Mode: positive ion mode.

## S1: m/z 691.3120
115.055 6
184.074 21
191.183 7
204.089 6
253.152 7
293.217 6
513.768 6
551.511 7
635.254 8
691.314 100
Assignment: Neutral losses: C4H8 to 635.254. By mass alone: 115.055 C9H7+. Formula: undetermined. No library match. Observed at 10.0 min.

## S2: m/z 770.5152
147.108 4
163.137 4
184.060 100
185.063 10
194.988 9
341.279 5
627.492 8 C33H72O8P+
629.503 39
630.504 14
631.511 10
Assignment: Best ion formula, uncertain: C38H77NO12P+. Observed at 9.5 min.

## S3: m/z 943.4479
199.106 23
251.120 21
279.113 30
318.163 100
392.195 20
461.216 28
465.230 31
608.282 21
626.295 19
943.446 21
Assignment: Best ion formula, uncertain: C45H67N8O12S+. Observed at 3.0 min.

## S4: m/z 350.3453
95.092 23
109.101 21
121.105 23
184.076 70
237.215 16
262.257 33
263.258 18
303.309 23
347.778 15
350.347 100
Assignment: By mass alone: 109.101 C8H13+. Formula: undetermined. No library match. Observed at 10.0 min.

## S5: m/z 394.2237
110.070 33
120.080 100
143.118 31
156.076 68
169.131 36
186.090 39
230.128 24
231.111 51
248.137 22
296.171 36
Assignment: By mass alone: 143.118 C7H15N2O+. Formula: undetermined. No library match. Observed at 2.6 min.

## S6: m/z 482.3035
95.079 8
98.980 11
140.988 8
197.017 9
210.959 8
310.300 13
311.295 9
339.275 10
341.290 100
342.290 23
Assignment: Candidate ion formulas, none certain: C23H49NO5PS+ (score 0.08, explains 66%). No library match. Observed at 7.1 min.

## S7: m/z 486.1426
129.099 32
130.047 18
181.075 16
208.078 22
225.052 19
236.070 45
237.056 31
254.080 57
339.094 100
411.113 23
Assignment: Neutral losses: C2H5NO2 to 411.113. Formula: undetermined. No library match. Observed at 2.7 min.

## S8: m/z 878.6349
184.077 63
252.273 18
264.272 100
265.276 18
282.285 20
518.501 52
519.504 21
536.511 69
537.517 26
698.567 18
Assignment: Neutral losses: C6H12O6 to 698.567. Formula: undetermined. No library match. Observed at 10.3 min.

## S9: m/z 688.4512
125.000 4 C2H6O4P+
184.073 100
185.074 14
477.229 4
688.455 12 C36H67NO9P+ (precursor)
Assignment: Probably PS 30:1, C36H68NO10P, as [M+H-H2O]+. Observed at 8.2 min.

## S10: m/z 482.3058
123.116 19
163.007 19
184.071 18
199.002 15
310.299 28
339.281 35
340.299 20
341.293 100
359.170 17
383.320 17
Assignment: Best ion formula, uncertain: C26H44NO7+. The call may need more than this one scan. Observed at 7.8 min.

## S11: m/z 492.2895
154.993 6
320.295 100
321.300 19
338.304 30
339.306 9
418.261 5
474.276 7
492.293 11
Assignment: Candidate ion formulas, none certain: C24H47NO5PS+ (score 0.11, explains 86%). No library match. Observed at 7.3 min.

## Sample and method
Organism or sample type: Homo sapiens
MS platform: maXis
Preparation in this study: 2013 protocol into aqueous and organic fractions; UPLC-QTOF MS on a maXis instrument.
Method: organic extract, maXis
Material: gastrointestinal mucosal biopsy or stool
Project: Human dataset
